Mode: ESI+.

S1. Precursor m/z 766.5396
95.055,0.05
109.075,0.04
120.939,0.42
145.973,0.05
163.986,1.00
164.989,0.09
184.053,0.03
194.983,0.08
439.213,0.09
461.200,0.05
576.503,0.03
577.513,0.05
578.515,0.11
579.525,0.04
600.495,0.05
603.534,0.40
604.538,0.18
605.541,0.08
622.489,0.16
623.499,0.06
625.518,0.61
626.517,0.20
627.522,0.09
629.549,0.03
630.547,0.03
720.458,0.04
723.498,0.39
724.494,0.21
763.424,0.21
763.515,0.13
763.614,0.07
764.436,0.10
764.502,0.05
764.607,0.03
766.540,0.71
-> Best ion formula, uncertain: C43H77NO8P+. Observed at 9.2 min.

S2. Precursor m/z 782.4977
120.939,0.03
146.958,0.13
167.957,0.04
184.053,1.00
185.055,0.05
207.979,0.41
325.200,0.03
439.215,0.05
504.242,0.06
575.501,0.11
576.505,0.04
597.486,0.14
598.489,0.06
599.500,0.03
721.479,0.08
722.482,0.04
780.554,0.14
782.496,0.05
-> A weak lead: PS 36:5, C42H72NO10P, [M+H]+. Estimated probability 0.60. Observed at 9.2 min.
Peak formulas, by exact mass: 575.501 C37H67O4+; 721.479 C41H70O8P+; 782.496 precursor

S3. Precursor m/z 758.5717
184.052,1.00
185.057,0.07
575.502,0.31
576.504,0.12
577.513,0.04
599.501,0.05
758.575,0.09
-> Candidate ion formulas, none certain: C42H81NO8P+, score 0.74. Top candidate: [M+H]+ of C42H80NO8P. If C42H81NO8P+: fragments: 599.501 C39H67O4+, 575.502 C37H67O4+. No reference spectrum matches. Observed at 9.4 min.

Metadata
Species: Bolbitius titubans
MS platform: impact HD
Extract: methanol
Setting: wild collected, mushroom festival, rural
Material: mushroom fruiting body tissue
Title: Mount Pisgah Mushrooms 2019 Samples
